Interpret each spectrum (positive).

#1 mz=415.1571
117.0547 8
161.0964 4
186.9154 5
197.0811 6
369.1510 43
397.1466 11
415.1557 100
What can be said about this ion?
Neutral losses: H2O to 397.1466. Small ions: 117.0547 C5H9O3+. Formula candidates: C23H27O5S+ 0.38. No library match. Eluted at 2.7 min.

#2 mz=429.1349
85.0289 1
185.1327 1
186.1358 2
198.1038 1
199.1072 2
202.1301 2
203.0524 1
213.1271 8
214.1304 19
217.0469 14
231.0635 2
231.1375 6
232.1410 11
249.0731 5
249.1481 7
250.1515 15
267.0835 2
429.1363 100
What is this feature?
The ion is C17H26NaO11+. This scan alone may not settle the call. Eluted at 3.3 min.

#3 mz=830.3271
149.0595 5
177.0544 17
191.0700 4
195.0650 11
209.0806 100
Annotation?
Likely formula C17H26O11 ([2M+NH4]+, ion C34H56NO22+). Another ion of the same compound would help confirm this. Confidence 0.85. Eluted at 2.8 min.
Peak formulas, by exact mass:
  209.0806 C11H13O4+
  195.0650 C10H11O4+
  191.0700 C11H11O3+
  177.0544 C10H9O3+
  149.0595 C9H9O2+

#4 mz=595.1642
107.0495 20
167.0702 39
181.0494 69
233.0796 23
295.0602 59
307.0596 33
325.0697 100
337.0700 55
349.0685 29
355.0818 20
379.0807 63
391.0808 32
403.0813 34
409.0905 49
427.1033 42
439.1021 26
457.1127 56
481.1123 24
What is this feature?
The ion is C27H31O15+. Confidence 1.00. Eluted at 3.0 min.
Peak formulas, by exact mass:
  481.1123 C25H21O10+
  457.1127 C23H21O10+
  427.1033 C22H19O9+
  355.0818 C19H15O7+
  337.0700 C19H13O6+
  307.0596 C18H11O5+
  295.0602 C17H11O5+
  181.0494 C9H9O4+
  167.0702 C9H11O3+
  107.0495 C7H7O+

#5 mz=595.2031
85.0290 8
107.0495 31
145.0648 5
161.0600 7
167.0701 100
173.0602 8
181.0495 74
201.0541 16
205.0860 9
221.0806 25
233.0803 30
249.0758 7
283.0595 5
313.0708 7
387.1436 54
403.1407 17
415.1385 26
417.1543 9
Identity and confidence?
Tentatively COc1cc(C2OCC3(O)C(c4cc(OC)c(OC5OC(CO)C(O)C(O)C5O)c(OC)c4)OCC23O)cc(OC)c1O or a related isomer (C28H36O15, [M+H-H2O]+). Likely class: Lignan glycosides. Confidence 0.51. Eluted at 3.1 min.
Peak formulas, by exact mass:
  417.1543 C22H25O8+
  415.1385 C22H23O8+
  387.1436 C21H23O7+
  313.0708 C17H13O6+
  283.0595 C16H11O5+
  249.0758 C13H13O5+
  233.0803 C13H13O4+
  221.0806 C12H13O4+
  205.0860 C12H13O3+
  201.0541 C12H9O3+
  181.0495 C9H9O4+
  173.0602 C11H9O2+
  167.0701 C9H11O3+
  161.0600 C10H9O2+
  145.0648 C10H9O+
  107.0495 C7H7O+
  85.0290 C4H5O2+

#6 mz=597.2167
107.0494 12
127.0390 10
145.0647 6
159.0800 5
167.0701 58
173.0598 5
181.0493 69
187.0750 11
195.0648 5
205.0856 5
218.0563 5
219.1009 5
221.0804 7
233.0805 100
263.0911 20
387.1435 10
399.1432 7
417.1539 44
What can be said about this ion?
Tentatively COc1cc(C(=O)C2COC(c3cc(OC)c(OC4OC(CO)C(O)C(O)C4O)c(OC)c3)C2CO)cc(OC)c1O or a related isomer (C28H36O14, [M+H]+). Likely class: Lignan glycosides. Confidence 0.51. Eluted at 3.3 min.
Peak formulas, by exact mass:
  417.1539 C22H25O8+
  399.1432 C22H23O7+
  387.1435 C21H23O7+
  263.0911 C14H15O5+
  233.0805 C13H13O4+
  221.0804 C12H13O4+
  219.1009 C13H15O3+
  205.0856 C12H13O3+
  195.0648 C10H11O4+
  187.0750 C12H11O2+
  181.0493 C9H9O4+
  173.0598 C11H9O2+
  167.0701 C9H11O3+
  159.0800 C11H11O+
  145.0647 C10H9O+
  127.0390 C6H7O3+
  107.0494 C7H7O+

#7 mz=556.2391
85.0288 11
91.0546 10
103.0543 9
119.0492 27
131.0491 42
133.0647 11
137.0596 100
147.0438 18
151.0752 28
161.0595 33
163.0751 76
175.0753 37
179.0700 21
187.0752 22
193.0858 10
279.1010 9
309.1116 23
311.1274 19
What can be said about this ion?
Tentatively COc1cc(C(OC2OC(CO)C(O)C(O)C2O)C(CO)Oc2ccc(C=CCO)cc2OC)ccc1O or a related isomer (C26H34O12, [M+NH4]+). Confidence 0.53. Eluted at 3.2 min.
Peak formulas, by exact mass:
  279.1010 C18H15O3+
  193.0858 C11H13O3+
  187.0752 C12H11O2+
  179.0700 C10H11O3+
  175.0753 C11H11O2+
  163.0751 C10H11O2+
  161.0595 C10H9O2+
  151.0752 C9H11O2+
  147.0438 C9H7O2+
  137.0596 C8H9O2+
  133.0647 C9H9O+
  131.0491 C9H7O+
  119.0492 C8H7O+
  103.0543 C8H7+
  91.0546 C7H7+
  85.0288 C4H5O2+
Possible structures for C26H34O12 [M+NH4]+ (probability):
  30% Citrusin A, COc1cc(C=CCO)ccc1OC(CO)C(O)c1ccc(OC2OC(CO)C(O)C(O)C2O)c(OC)c1
  13% COc1ccc(C(OC2OC(CO)C(O)C(O)C2O)C(CO)Oc2ccc(C=CCO)cc2OC)cc1O
  11% COc1cc(C(OC2OC(CO)C(O)C(O)C2O)C(CO)Oc2ccc(C=CCO)cc2OC)ccc1O
  7% COc1cc(C(O)C(CO)Oc2ccc(C=CCOC3OC(CO)C(O)C(O)C3O)cc2OC)ccc1O
  7% COc1cc(C(O)C(COC2OC(CO)C(O)C(O)C2O)Oc2ccc(C=CCO)cc2OC)ccc1O
  32% other

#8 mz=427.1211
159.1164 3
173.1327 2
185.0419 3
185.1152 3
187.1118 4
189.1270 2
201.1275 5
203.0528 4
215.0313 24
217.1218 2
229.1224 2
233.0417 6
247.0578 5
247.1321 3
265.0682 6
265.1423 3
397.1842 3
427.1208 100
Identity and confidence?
Tentatively Theviridoside, COC(=O)C1=COC(OC2OC(CO)C(O)C(O)C2O)C2C(CO)=CCC12O or a related isomer (C17H24O11, [M+Na]+). Confidence 0.63. Eluted at 2.7 min.
Peak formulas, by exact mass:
  427.1208 precursor
  265.0682 C11H14NaO6+
  247.1321 C15H19O3+
  247.0578 C11H12NaO5+
  233.0417 C10H10NaO5+
  229.1224 C15H17O2+
  217.1218 C14H17O2+
  215.0313 C10H8NaO4+
  203.0528 C6H12NaO6+
  201.1275 C14H17O+
  189.1270 C13H17O+
  187.1118 C13H15O+
  185.1152 C8H18NaO3+
  185.0419 C6H10NaO5+
  173.1327 C13H17+
  159.1164 C12H15+
Possible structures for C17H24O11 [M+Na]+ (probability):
  46% Theviridoside, COC(=O)C1=COC(OC2OC(CO)C(O)C(O)C2O)C2C(CO)=CCC12O
  7% COC(=O)C1=COC(OC2OC(CO)C(O)C(O)C2O)C2C1(O)CC1OC12C
  5% hastatoside, COC(=O)C1=COC(OC2OC(CO)C(O)C(O)C2O)C2C(C)CC(=O)C12O
  3% Feretoside, COC(=O)C1=COC(OC2OC(CO)C(O)C(O)C2O)C2C(CO)=CC(O)C12
  3% COC(=O)C1=COC(OC2OC(CO)C(O)C(O)C2O)C2C1C(=O)CC2(C)O (in silico)
  36% other

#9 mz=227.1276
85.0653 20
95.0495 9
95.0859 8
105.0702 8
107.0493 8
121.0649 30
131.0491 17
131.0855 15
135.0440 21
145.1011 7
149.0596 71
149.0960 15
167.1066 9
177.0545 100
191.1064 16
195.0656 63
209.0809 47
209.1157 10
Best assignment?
Likely formula C12H18O4 ([M+H]+, ion C12H19O4+). Much of the strong signal is not assigned to this ion. Eluted at 3.0 min.

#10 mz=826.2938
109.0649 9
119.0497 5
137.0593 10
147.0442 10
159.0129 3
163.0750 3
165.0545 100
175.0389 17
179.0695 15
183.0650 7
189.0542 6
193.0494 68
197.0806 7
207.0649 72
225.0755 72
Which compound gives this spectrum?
Likely formula C34H48O22 ([M+NH4]+, ion C34H52NO22+). Likely class: Prenol lipids. Confidence 0.90. Eluted at 2.7 min.
Peak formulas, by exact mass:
  225.0755 C11H13O5+
  207.0649 C11H11O4+
  197.0806 C10H13O4+
  193.0494 C10H9O4+
  189.0542 C11H9O3+
  183.0650 C9H11O4+
  179.0695 C10H11O3+
  175.0389 C10H7O3+
  165.0545 C9H9O3+
  147.0442 C9H7O2+
  137.0593 C8H9O2+
  119.0497 C8H7O+
  109.0649 C7H9O+

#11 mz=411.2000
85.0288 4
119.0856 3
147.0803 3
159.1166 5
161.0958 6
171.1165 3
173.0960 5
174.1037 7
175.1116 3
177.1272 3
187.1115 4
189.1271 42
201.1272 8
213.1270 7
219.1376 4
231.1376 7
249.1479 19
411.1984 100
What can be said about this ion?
Neutral losses: C6H10O5 to 249.1479, C6H12O6 to 231.1376. Small ions: 171.1165 C13H15+, 161.0958 C11H13O+, 159.1166 C12H15+, 119.0856 C9H11+, 85.0288 C4H5O2+. Formula: undetermined. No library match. Eluted at 3.2 min.

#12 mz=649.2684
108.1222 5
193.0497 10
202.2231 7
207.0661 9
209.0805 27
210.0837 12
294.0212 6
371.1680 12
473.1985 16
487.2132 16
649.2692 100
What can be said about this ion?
Likely formula C27H46O16 ([M+Na]+, ion C27H46NaO16+). Another ion of the same compound would help confirm this. Confidence 0.88. Eluted at 3.2 min.
Peak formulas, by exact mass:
  649.2692 precursor
  473.1985 C20H34NaO11+
  371.1680 C16H28NaO8+
  294.0212 C9H10O11+•
  209.0805 C11H13O4+
  207.0661 C11H11O4+
  193.0497 C10H9O4+

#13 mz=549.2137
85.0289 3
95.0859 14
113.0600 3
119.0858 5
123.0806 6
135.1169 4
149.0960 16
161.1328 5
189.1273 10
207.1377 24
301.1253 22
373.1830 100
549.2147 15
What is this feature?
Best ion formula, uncertain: C22H38NaO14+. Another ion of the same compound would help confirm this. Confidence 0.54. Eluted at 3.0 min.
Peak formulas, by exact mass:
  549.2147 precursor
  373.1830 C16H30NaO8+
  301.1253 C12H22NaO7+
  207.1377 C13H19O2+
  189.1273 C13H17O+
  161.1328 C12H17+
  149.0960 C10H13O+
  135.1169 C10H15+
  123.0806 C8H11O+
  119.0858 C9H11+
  95.0859 C7H11+

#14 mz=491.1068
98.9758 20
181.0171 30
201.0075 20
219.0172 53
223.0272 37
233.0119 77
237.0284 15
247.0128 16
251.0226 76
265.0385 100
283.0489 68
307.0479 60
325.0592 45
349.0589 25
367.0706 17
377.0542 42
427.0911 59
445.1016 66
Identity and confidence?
Likely metal adduct ion. Confidence 0.52. Eluted at 2.9 min.

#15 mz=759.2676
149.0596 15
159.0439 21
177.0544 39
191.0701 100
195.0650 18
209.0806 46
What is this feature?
Formula candidates: C32H48NaO19+ 0.47; C27H52O22P+ 0.29; C34H47O19+ 0.20. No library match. Eluted at 2.8 min.

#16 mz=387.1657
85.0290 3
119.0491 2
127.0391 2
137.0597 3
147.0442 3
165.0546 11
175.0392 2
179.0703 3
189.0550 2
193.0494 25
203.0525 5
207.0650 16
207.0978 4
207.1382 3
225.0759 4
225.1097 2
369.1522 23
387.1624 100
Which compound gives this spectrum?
Small ions: 127.0391 C6H7O3+. Formula: undetermined. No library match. Eluted at 2.7 min.

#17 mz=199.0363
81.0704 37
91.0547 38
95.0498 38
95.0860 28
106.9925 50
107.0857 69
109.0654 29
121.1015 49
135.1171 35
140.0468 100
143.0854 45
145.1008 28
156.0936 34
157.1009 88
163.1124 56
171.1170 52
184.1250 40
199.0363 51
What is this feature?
Best ion formula, uncertain: C10H8NaO3+. Possibly formed in the source. Much of the strong signal is not assigned to this ion. Eluted at 3.3 min.

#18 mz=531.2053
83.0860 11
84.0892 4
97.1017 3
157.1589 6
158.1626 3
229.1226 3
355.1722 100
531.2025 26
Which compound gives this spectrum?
Small ions: 157.1589 C10H21O+, 83.0860 C6H11+. Formula: undetermined. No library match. Eluted at 3.4 min.

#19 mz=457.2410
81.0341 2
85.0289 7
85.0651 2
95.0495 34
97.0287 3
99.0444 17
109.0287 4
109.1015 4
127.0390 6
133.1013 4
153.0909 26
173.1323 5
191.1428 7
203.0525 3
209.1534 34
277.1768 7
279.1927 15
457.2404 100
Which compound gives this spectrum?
Best ion formula, uncertain: C21H38NaO9+. This scan alone may not settle the call. Confidence 0.57. Eluted at 3.2 min.
Peak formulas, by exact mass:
  457.2404 precursor
  279.1927 C15H28NaO3+
  277.1768 C15H26NaO3+
  209.1534 C13H21O2+
  203.0525 C6H12NaO6+
  191.1428 C13H19O+
  173.1323 C13H17+
  153.0909 C9H13O2+
  133.1013 C10H13+
  127.0390 C6H7O3+
  109.1015 C8H13+
  109.0287 C6H5O2+
  99.0444 C5H7O2+
  97.0287 C5H5O2+
  95.0495 C6H7O+
  85.0651 C5H9O+
  85.0289 C4H5O2+
  81.0341 C5H5O+

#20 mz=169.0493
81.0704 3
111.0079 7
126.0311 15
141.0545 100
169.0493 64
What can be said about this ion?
[M+H]+ of C8H8O4; best candidate, uncertain: 2,6-Dimethoxyquinone, COC1=CC(=O)C=C(OC)C1=O. Likely class: Organooxygen compounds. Confidence 0.66. Eluted at 2.7 min.
Peak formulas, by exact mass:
  169.0493 precursor
  141.0545 C7H9O3+
  126.0311 C6H6O3+•
  111.0079 C5H3O3+
Possible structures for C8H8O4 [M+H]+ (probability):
  66% 2,6-Dimethoxyquinone, COC1=CC(=O)C=C(OC)C1=O
  8% 2,5-Dimethoxy-1,4-benzoquinone, COC1=CC(=O)C(OC)=CC1=O
  7% 4,5-dimethoxycyclohexa-3,5-diene-1,2-dione, COC1=CC(=O)C(=O)C=C1OC
  3% 3,5-dimethoxycyclohexa-3,5-diene-1,2-dione, COC1=CC(=O)C(=O)C(OC)=C1
  16% other

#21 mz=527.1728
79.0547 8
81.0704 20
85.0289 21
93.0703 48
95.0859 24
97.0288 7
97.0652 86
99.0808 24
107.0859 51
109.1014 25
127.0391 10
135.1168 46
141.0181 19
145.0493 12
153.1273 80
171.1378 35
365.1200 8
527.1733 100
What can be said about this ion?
Best ion formula, uncertain: C22H32NaO13+. Confidence 0.50. Eluted at 3.0 min.
Peak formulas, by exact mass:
  527.1733 precursor
  365.1200 C16H22NaO8+
  171.1378 C10H19O2+
  153.1273 C10H17O+
  145.0493 C6H9O4+
  141.0181 C6H5O4+
  135.1168 C10H15+
  127.0391 C6H7O3+
  109.1014 C8H13+
  107.0859 C8H11+
  99.0808 C6H11O+
  97.0652 C6H9O+
  97.0288 C5H5O2+
  95.0859 C7H11+
  93.0703 C7H9+
  85.0289 C4H5O2+
  81.0704 C6H9+
  79.0547 C6H7+

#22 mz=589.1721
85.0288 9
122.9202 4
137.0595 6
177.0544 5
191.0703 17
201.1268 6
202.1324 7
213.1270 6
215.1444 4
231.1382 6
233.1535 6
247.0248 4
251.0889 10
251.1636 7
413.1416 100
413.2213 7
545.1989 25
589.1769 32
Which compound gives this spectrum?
The ion is C23H34NaO16+. This scan alone may not settle the call. Confidence 0.93. Eluted at 3.3 min.
Peak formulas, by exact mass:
  589.1769 precursor
  413.1416 C17H26NaO10+
  251.1636 C15H23O3+
  251.0889 C11H16NaO5+
  233.1535 C15H21O2+
  231.1382 C15H19O2+
  213.1270 C15H17O+
  201.1268 C14H17O+
  191.0703 C11H11O3+
  177.0544 C10H9O3+
  137.0595 C8H9O2+
  85.0288 C4H5O2+

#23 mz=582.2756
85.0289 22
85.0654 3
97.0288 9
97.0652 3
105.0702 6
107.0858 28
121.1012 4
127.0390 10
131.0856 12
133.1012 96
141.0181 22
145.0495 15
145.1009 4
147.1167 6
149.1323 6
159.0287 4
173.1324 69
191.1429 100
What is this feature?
Likely formula C25H40O14 ([M+NH4]+, ion C25H44NO14+). Confidence 0.80. Eluted at 3.1 min.
Peak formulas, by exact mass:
  191.1429 C13H19O+
  173.1324 C13H17+
  149.1323 C11H17+
  147.1167 C11H15+
  145.1009 C11H13+
  145.0495 C6H9O4+
  141.0181 C6H5O4+
  133.1012 C10H13+
  131.0856 C10H11+
  127.0390 C6H7O3+
  121.1012 C9H13+
  107.0858 C8H11+
  105.0702 C8H9+
  97.0288 C5H5O2+
  85.0289 C4H5O2+

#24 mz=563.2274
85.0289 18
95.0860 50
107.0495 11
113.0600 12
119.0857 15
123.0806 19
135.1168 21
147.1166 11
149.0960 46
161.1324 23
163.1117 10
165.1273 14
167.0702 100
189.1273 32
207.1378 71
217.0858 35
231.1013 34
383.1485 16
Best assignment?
Formula candidates: C32H35O9+ 0.69. If right, neutral C32H34O9, [M+H]+. Under C32H35O9+: peaks explained: 383.1485 C22H23O6+, 231.1013 C14H15O3+, 217.0858 C13H13O3+, 207.1378 C13H19O2+, 189.1273 C13H17O+, 167.0702 C9H11O3+, 165.1273 C11H17O+, 163.1117 C11H15O+, 161.1324 C12H17+, 149.0960 C10H13O+, 147.1166 C11H15+, 135.1168 C10H15+, 123.0806 C8H11O+, 119.0857 C9H11+, 113.0600 C6H9O2+, 107.0495 C7H7O+, 95.0860 C7H11+, 85.0289 C4H5O2+. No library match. Eluted at 3.1 min.

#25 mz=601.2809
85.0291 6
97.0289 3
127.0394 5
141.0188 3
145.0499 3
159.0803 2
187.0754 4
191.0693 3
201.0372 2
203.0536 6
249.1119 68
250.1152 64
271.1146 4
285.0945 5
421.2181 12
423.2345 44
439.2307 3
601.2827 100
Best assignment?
Best ion formula, uncertain: C27H46NaO13+. Confidence 0.66. Eluted at 3.3 min.
Peak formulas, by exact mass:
  601.2827 precursor
  439.2307 C21H36NaO8+
  423.2345 C21H36NaO7+
  285.0945 C11H18NaO7+
  271.1146 C11H20NaO6+
  249.1119 C14H17O4+
  203.0536 C6H12NaO6+
  187.0754 C12H11O2+
  127.0394 C6H7O3+
  97.0289 C5H5O2+
  85.0291 C4H5O2+

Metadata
Organism or sample type: Stachytarpheta cayennensis
MS platform: Q Exactive
Sample: latitude and longitude as deposited: 21.62 N, 158.01 W; material: plant; method: C18 reverse phase, positive mode, Q Exactive; extract: methanol-water (4:1)
Project: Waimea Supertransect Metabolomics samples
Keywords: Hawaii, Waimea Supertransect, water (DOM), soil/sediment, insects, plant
